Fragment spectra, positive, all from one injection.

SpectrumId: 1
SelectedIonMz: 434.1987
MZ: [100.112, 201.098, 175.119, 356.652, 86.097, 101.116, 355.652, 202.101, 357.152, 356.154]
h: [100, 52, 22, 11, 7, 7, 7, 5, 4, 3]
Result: Low-mass fragments fit 100.112 C6H14N+, 86.097 C5H12N+. Formula: undetermined. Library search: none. Eluted at 10.1 min.

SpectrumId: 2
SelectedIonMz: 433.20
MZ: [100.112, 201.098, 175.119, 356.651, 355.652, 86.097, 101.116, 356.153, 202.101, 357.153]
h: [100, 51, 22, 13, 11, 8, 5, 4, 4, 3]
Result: Low-mass fragments fit 100.112 C6H14N+, 86.097 C5H12N+. Formula: undetermined. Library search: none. Eluted at 10.1 min.

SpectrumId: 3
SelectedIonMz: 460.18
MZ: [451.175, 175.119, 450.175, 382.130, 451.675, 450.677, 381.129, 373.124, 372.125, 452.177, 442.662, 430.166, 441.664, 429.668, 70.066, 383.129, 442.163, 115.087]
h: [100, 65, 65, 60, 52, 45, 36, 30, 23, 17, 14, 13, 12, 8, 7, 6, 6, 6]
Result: Low-mass fragments fit 115.087 C5H11N2O+, 70.066 C4H8N+. Formula: undetermined. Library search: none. Eluted at 10.1 min.

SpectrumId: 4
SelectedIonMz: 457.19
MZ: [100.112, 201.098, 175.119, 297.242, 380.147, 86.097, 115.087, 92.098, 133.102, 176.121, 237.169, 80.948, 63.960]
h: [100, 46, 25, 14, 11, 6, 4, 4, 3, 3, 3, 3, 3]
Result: Low-mass fragments fit 100.112 C6H14N+, 86.097 C5H12N+. Formula: undetermined. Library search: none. Eluted at 10.1 min.

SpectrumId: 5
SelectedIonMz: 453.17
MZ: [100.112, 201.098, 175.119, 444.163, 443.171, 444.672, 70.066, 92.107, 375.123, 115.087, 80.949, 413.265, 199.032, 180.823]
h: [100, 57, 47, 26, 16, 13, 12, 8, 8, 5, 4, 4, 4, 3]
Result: Low-mass fragments fit 100.112 C6H14N+. Formula: undetermined. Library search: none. Eluted at 10.1 min.

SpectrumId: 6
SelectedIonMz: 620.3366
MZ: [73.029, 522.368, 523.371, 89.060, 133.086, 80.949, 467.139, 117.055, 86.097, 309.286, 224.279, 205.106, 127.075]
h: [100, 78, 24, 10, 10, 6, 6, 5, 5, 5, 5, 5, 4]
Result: Low-mass fragments fit 117.055 C5H9O3+, 89.060 C4H9O2+, 73.029 C3H5O2+. Formula: undetermined. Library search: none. Eluted at 10.1 min.

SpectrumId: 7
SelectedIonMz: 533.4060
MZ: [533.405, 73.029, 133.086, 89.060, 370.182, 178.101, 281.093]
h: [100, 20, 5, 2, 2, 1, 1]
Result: Low-mass fragments fit 133.086 C6H13O3+, 89.060 C4H9O2+, 73.029 C3H5O2+. Possible markers: 133.086 (polyethylene glycol unit). Formula: undetermined. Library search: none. Eluted at 10.2 min.

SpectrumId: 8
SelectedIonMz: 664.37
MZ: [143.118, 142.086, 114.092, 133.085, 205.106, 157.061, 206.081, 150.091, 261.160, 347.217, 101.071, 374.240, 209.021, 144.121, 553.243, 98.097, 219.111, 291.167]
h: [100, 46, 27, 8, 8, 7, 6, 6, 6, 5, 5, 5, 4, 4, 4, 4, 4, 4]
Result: Low-mass fragments fit 157.061 C6H9N2O3+, 114.092 C6H12NO+, 101.071 C4H9N2O+. Formula: undetermined. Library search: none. Eluted at 10.3 min.

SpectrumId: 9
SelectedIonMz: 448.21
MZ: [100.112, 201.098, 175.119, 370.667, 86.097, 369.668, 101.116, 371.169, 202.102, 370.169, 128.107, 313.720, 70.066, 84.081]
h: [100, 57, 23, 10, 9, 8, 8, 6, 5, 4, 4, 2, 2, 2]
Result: Low-mass fragments fit 100.112 C6H14N+, 86.097 C5H12N+. Formula: undetermined. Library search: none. Eluted at 10.3 min.

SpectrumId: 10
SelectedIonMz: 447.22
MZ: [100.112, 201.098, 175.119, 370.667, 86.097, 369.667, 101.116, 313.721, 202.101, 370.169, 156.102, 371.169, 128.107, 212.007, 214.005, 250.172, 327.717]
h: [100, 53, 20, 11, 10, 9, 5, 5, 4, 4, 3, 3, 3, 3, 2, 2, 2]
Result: Low-mass fragments fit 100.112 C6H14N+, 86.097 C5H12N+. Formula: undetermined. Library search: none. Eluted at 10.3 min.

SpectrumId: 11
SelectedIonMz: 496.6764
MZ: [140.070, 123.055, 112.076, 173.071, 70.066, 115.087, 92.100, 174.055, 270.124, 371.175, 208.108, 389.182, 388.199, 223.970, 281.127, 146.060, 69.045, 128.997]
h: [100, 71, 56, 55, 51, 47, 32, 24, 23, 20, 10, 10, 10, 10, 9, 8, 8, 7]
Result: Low-mass fragments fit 123.055 C6H7N2O+, 115.087 C5H11N2O+, 112.076 C6H10NO+, 69.045 C3H5N2+. Formula: undetermined. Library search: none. Eluted at 10.3 min.

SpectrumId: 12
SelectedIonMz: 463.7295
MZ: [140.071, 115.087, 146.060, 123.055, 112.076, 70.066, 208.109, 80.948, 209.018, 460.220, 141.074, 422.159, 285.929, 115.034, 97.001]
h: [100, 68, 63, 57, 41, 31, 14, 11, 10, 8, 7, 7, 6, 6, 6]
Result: Low-mass fragments fit 140.071 C7H10NO2+, 123.055 C6H7N2O+, 115.087 C5H11N2O+, 112.076 C6H10NO+, 70.066 C4H8N+. Possible markers: 70.066 (proline immonium). Formula: undetermined. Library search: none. Eluted at 10.3 min.

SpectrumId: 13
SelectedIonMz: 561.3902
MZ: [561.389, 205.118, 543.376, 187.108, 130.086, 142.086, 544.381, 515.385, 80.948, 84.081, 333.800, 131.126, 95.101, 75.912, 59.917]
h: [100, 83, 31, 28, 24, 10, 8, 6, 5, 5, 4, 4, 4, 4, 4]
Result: Low-mass fragments fit 142.086 C7H12NO2+, 130.086 C6H12NO2+, 84.081 C5H10N+. Formula: undetermined. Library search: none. Eluted at 10.4 min.

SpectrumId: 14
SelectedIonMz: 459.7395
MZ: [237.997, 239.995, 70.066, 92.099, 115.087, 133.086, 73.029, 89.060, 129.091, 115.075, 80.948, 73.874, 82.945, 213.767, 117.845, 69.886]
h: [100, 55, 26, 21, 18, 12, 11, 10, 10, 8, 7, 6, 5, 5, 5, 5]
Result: Low-mass fragments fit 129.091 C7H13O2+, 115.087 C5H11N2O+, 115.075 C6H11O2+, 89.060 C4H9O2+, 73.029 C3H5O2+, 70.066 C4H8N+. Possible markers: 70.066 (proline immonium). Formula: undetermined. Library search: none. Eluted at 10.6 min.

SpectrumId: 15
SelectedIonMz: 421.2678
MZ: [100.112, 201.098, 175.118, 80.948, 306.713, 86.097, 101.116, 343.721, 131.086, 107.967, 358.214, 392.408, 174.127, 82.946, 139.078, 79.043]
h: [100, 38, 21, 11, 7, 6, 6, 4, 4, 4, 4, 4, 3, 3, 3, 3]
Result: Low-mass fragments fit 100.112 C6H14N+, 86.097 C5H12N+. Formula: undetermined. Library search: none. Eluted at 10.7 min.

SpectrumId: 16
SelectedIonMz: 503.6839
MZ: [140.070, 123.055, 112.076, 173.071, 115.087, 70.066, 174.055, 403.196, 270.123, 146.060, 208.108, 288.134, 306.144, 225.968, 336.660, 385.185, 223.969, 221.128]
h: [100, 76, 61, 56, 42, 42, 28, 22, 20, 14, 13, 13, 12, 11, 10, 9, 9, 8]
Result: Low-mass fragments fit 123.055 C6H7N2O+, 115.087 C5H11N2O+, 112.076 C6H10NO+, 70.066 C4H8N+. Possible markers: 70.066 (proline immonium). Formula: undetermined. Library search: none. Eluted at 10.7 min.

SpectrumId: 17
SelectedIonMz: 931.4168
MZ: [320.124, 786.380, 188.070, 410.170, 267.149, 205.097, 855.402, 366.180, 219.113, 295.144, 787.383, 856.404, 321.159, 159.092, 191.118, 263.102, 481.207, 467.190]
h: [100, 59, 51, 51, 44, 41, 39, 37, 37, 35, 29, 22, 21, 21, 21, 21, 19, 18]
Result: Low-mass fragments fit 159.092 C10H11N2+. Possible markers: 159.092 (tryptophan immonium). Formula: undetermined. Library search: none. Eluted at 10.7 min.

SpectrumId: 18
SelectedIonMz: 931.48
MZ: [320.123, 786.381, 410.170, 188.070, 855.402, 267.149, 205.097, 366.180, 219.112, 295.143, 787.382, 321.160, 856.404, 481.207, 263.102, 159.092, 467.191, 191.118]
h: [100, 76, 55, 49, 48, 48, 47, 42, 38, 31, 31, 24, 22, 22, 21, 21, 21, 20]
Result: Low-mass fragments fit 159.092 C10H11N2+. Possible markers: 159.092 (tryptophan immonium). Formula: undetermined. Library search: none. Eluted at 10.8 min.

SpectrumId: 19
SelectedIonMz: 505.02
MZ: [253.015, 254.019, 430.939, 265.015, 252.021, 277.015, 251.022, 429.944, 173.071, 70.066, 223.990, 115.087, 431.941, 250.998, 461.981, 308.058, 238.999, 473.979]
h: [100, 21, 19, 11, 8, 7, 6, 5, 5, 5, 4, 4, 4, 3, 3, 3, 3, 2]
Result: The ion at 253.015 would be the monomer if this is a proton-bound dimer. Formula: undetermined. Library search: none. Eluted at 10.8 min.

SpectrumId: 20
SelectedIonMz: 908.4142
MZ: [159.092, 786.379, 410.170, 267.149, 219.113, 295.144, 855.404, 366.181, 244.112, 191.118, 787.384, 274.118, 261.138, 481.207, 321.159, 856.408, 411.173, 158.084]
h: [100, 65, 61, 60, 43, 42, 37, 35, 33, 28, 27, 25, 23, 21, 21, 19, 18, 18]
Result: Low-mass fragments fit 159.092 C10H11N2+. Possible markers: 159.092 (tryptophan immonium). Formula: undetermined. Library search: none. Eluted at 10.8 min.

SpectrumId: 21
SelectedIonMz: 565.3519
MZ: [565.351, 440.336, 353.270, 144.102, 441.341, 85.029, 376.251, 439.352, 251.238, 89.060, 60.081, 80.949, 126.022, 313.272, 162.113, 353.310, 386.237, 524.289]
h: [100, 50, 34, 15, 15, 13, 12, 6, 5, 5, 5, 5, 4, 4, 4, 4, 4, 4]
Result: Low-mass fragments fit 162.113 C7H16NO3+, 144.102 C7H14NO2+, 89.060 C4H9O2+, 85.029 C4H5O2+, 60.081 C3H10N+. Possible markers: 85.029 (the acylcarnitine marker). Formula: undetermined. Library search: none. Eluted at 10.9 min.

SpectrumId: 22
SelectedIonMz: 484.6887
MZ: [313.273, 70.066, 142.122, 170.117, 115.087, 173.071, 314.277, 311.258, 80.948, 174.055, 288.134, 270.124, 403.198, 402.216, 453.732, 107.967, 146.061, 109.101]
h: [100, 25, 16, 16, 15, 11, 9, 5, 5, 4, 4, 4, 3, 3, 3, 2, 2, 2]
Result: Low-mass fragments fit 115.087 C5H11N2O+, 70.066 C4H8N+. Possible markers: 70.066 (proline immonium). Formula: undetermined. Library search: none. Eluted at 10.9 min.

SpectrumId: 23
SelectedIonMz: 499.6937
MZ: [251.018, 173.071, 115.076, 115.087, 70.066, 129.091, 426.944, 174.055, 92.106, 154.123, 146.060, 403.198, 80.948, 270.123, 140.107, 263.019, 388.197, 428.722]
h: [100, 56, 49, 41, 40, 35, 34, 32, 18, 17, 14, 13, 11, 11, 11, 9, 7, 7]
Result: Low-mass fragments fit 129.091 C7H13O2+, 115.087 C5H11N2O+, 115.076 C6H11O2+, 70.066 C4H8N+. Possible markers: 70.066 (proline immonium). Formula: undetermined. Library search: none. Eluted at 10.9 min.

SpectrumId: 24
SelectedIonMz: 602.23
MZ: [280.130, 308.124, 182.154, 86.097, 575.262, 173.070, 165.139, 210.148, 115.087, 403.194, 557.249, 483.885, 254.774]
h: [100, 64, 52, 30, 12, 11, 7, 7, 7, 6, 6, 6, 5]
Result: Low-mass fragments fit 165.139 C10H17N2+, 115.087 C5H11N2O+, 86.097 C5H12N+. Possible markers: 86.097 (leucine or isoleucine immonium). Formula: undetermined. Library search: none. Eluted at 11.0 min.

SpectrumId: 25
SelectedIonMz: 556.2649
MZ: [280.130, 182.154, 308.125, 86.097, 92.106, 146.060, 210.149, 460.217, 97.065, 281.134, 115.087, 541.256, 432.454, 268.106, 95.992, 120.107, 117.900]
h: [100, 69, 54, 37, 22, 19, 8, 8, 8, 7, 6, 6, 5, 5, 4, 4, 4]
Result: Low-mass fragments fit 115.087 C5H11N2O+, 97.065 C6H9O+, 86.097 C5H12N+. Possible markers: 86.097 (leucine or isoleucine immonium). Formula: undetermined. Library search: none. Eluted at 11.0 min.

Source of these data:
Organism: Theonella swinhoei
Mass spectrometer: Q Exactive
Study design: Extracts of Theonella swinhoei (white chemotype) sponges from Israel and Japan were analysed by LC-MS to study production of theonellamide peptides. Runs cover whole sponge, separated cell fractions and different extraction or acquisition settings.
Preparation in this study: Sponge extracts analysed by LC-MS on a Q Exactive; extraction phases and collision energy settings varied between runs.
Material: sponge tissue
Study: Theonella swinhoei (white chemotype)
Repository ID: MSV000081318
